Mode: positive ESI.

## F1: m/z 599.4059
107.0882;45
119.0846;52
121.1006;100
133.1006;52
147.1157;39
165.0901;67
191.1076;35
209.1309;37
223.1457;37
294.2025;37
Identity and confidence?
Formula candidates: C35H55N2O6+ (score 0.11, explains 82%). Retention time: 10.3 min.

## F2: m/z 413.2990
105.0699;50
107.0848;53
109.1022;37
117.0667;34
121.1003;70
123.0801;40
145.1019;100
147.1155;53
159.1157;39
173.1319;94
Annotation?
Formula candidates: C25H42NaO3+ (score 0.14, explains 92%); C22H41N2O5+ (score 0.14, explains 92%). By mass alone: 173.1319 C13H17+, 109.1022 C8H13+, 105.0699 C8H9+. Retention time: 10.3 min.

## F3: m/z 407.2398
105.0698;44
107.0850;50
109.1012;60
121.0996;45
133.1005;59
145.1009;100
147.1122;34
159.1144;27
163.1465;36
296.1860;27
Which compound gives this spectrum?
By mass alone: 145.1009 C11H13+, 109.1012 C8H13+, 107.0850 C8H11+, 105.0698 C8H9+. Retention time: 10.3 min.

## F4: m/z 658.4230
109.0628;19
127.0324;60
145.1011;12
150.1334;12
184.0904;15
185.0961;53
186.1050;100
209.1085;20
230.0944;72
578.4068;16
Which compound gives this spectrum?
By mass alone: 145.1011 C11H13+. Retention time: 10.3 min.

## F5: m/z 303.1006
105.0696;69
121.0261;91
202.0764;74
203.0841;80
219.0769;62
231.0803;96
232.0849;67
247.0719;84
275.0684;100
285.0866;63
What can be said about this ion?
Best ion formula, uncertain: C20H15O3+. Estimated probability 0.66. Retention time: 10.4 min.
Annotated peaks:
  105.0696 = C8H9+ (loss of C12H6O3)
  203.0841 = C16H11+ (loss of C4H4O3)
  231.0803 = C17H11O+ (loss of C3H4O2)
  275.0684 = C18H11O3+ (loss of C2H4)
Candidates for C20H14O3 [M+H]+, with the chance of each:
  Florantyrone, O=C(O)CCC(=O)c1ccc2c(c1)-c1cccc3cccc-2c13, p=0.46
  something else, p=0.54

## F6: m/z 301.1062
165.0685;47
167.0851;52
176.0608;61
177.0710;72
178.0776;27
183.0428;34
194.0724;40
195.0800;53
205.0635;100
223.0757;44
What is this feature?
Likely formula C17H16O5 ([M+H]+, ion C17H17O5+). Estimated probability 0.87. Retention time: 10.4 min.
Annotated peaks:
  165.0685 = C13H9+ (loss of C4H8O5)
  167.0851 = C13H11+ (loss of C4H6O5)
  183.0428 = C12H7O2+ (loss of C5H10O3)
  195.0800 = C14H11O+ (loss of C3H6O4)
  205.0635 = C15H9O+ (loss of C2H8O4)
  223.0757 = C15H11O2+ (loss of C2H6O3)
Candidates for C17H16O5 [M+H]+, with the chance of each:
  COC(=O)C12OC1(CC=C(C)C)C(=O)c1ccccc1C2=O, p=0.10
  COC(=O)C1=C2C=CC(C)(C)OC2(O)c2ccccc2C1=O, p=0.06
  something else, p=0.84

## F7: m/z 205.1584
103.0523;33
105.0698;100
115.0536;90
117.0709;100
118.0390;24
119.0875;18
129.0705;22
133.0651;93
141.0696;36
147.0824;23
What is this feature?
Likely formula C14H20O ([M+H]+, ion C14H21O+). Retention time: 10.5 min.

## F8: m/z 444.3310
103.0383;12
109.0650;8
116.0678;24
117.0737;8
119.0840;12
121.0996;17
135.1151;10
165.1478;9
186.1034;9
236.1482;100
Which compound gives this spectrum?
Best ion formula, uncertain: C24H46NO6+. Estimated probability 0.59. Retention time: 10.5 min.
Annotated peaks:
  103.0383 = C4H7O3+
  109.0650 = C7H9O+
  119.0840 = C9H11+
  135.1151 = C10H15+
  236.1482 = C10H22NO5+

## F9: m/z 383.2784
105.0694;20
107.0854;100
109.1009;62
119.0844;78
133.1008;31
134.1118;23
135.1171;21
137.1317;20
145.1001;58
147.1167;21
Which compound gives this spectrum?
Likely formula C22H38O5 ([M+H]+, ion C22H39O5+). Estimated probability 0.81. Retention time: 10.6 min.
Annotated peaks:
  105.0694 = C8H9+
  107.0854 = C8H11+
  109.1009 = C8H13+
  119.0844 = C9H11+
  135.1171 = C10H15+
  137.1317 = C10H17+
  145.1001 = C11H13+
  147.1167 = C11H15+
Candidates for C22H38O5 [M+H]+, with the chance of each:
  CCCC1OC(=O)C(C)=CC(C)C(O)C(C)CC(C)C(=O)C(C)C(O)C1C, p=0.08
  misoprostol, CCCCC(C)(O)CC=CC1C(O)CC(=O)C1CCCCCCC(=O)OC, p=0.04
  something else, p=0.88

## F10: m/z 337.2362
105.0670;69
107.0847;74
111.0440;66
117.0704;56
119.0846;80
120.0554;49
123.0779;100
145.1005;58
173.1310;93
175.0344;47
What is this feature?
Ion formula C20H33O4+; adduct and structure open. Some main peaks are unassigned, so the spectrum may be mixed. Retention time: 10.6 min.

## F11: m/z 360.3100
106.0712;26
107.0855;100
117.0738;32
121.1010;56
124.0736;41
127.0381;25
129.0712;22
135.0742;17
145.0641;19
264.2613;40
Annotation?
By mass alone: 107.0855 C8H11+. Retention time: 10.7 min.

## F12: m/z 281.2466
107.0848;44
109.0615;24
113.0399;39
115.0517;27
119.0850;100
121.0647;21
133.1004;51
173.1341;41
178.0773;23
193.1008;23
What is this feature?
Best ion formula, uncertain: C18H33O2+. Retention time: 10.8 min.

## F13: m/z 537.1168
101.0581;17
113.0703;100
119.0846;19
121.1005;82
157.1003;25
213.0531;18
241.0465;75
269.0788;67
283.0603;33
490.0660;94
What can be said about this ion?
Not annotated. Retention time: 10.8 min.

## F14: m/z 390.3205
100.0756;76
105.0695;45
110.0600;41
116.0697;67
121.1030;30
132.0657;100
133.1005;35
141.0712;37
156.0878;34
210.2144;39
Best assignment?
Formula candidates: C21H44NO5+ (score 0.52, explains 68%). By mass alone: 116.0697 C5H10NO2+, 105.0695 C8H9+. Retention time: 10.8 min.

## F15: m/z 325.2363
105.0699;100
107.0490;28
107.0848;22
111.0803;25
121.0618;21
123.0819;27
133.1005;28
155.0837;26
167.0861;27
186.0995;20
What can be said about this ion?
Best ion formula, uncertain: C19H33O4+. This spectrum alone may not be enough to confirm it. Estimated probability 0.64. Retention time: 10.8 min.
Annotated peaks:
  105.0699 = C8H9+
  107.0490 = C7H7O+
  107.0848 = C8H11+
  111.0803 = C7H11O+
  155.0837 = C12H11+ (loss of C7H22O4)
  167.0861 = C13H11+ (loss of C6H22O4)

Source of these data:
Source: Oldenlandia diffusa
Mass spectrometer: 6545 Q-TOF LC/MS
Preparation in this study: 50% ethanol extract; LC-Q-TOF (Agilent 6545), positive ion mode, data-dependent acquisition.
Extract: 50% ethanol
Material: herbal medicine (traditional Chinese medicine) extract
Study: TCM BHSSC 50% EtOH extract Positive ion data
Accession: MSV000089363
